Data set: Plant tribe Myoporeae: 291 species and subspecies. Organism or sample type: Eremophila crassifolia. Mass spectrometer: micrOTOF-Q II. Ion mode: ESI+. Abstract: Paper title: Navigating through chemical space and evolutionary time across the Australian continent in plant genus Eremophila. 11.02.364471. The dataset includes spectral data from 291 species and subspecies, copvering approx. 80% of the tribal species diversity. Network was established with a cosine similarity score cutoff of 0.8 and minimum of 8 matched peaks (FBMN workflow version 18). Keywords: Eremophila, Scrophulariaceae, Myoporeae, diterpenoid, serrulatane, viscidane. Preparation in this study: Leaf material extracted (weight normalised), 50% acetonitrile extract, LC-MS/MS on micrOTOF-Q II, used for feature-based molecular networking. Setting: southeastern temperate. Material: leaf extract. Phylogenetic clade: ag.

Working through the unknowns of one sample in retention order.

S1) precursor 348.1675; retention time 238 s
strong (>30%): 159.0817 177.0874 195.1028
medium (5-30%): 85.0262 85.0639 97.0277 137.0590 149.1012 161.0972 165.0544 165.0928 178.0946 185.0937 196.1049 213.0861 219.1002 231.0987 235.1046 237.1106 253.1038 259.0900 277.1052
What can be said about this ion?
Likely formula C15H22O8 ([M+NH4]+, ion C15H26NO8+). Estimated probability 0.88.
Peak formulas, by exact mass: 85.0639 = C5H9O+ | 97.0277 = C5H5O2+ | 137.0590 = C8H9O2+ | 159.0817 = C11H11O+ | 161.0972 = C11H13O+ | 165.0544 = C9H9O3+ | 165.0928 = C10H13O2+ | 185.0937 = C13H13O+ | 195.1028 = C11H15O3+ | 219.1002 = C13H15O3+ | 231.0987 = C14H15O3+ | 237.1106 = C13H17O4+ | 253.1038 = C13H17O5+ (C2H9NO3 lost) | 277.1052 = C15H17O5+ (H9NO3 lost)

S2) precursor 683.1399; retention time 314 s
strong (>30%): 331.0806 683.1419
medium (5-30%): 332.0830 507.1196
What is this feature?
The ion is C29H31O19+. Class: Flavonoids. A better scan would help confirm this. Estimated probability 0.92.
Peak formulas, by exact mass: 331.0806 = C17H15O7+ | 683.1419 = precursor

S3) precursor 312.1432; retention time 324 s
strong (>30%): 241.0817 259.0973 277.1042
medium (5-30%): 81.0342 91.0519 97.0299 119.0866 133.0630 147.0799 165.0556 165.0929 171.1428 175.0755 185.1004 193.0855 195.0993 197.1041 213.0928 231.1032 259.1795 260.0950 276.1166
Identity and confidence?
Best ion formula, uncertain: C15H22NO6+. Estimated probability 0.53.
Peak formulas, by exact mass: 81.0342 = C5H5O+ | 97.0299 = C5H5O2+ | 119.0866 = C9H11+ | 133.0630 = C9H9O+ | 147.0799 = C10H11O+ | 165.0556 = C9H9O3+ | 175.0755 = C11H11O2+ | 193.0855 = C11H13O3+ | 195.0993 = C11H15O3+ | 213.0928 = C14H13O2+ (CH9NO4 lost) | 231.1032 = C14H15O3+ (CH7NO3 lost) | 259.0973 = C15H15O4+ (2 H2O + NH3 lost) | 277.1042 = C15H17O5+ (H2O + NH3 lost)

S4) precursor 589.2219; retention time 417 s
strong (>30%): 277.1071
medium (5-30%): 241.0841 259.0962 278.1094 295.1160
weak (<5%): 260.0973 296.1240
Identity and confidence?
Best ion formula, uncertain: C30H37O12+. Estimated probability 0.52.
Peak formulas, by exact mass: 241.0841 = C15H13O3+ | 259.0962 = C15H15O4+ | 277.1071 = C15H17O5+ | 295.1160 = C15H19O6+

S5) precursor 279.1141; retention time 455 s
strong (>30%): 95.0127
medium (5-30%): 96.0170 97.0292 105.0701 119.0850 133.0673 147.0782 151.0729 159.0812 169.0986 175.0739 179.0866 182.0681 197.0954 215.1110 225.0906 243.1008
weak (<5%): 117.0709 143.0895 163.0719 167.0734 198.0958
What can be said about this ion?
Likely calcium adduct ion: CaC13H21NO3+. Estimated probability 0.53.

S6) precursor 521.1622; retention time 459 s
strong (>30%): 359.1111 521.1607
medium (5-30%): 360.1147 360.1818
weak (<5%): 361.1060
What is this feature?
Best ion formula, uncertain: C25H29O12+. Estimated probability 0.54.
Peak formulas, by exact mass: 359.1111 = C19H19O7+ | 521.1607 = precursor

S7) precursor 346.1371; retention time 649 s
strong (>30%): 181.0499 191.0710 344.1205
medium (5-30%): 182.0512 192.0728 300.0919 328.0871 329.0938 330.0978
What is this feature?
Best ion formula, uncertain: C19H21O6+. The selected precursor is its M+1 isotope peak.

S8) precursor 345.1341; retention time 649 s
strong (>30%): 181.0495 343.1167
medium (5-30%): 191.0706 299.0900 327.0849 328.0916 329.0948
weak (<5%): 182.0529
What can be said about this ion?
Likely formula C19H20O6 ([M+H]+, ion C19H21O6+).

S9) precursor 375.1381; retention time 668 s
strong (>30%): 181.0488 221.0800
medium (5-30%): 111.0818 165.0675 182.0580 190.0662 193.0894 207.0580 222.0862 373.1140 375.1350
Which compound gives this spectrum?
Likely formula C20H22O7 ([M+H]+, ion C20H23O7+). Estimated probability 0.82.
Peak formulas, by exact mass: 111.0818 = C7H11O+ | 181.0488 = C9H9O4+ | 221.0800 = C12H13O4+
Chance of each structure for C20H22O7 [M+H]+: COc1cc(OC)c2c(c1)OC(c1cc(OC)c(OC)c(OC)c1)CC2=O (13%) | Rubone, COc1cc(O)c(C(=O)C=Cc2cc(OC)c(OC)cc2OC)c(OC)c1 (13%) | COc1cc(O)c(C(=O)C=Cc2cc(OC)c(OC)c(OC)c2)c(OC)c1 (4%) | something else (70%)
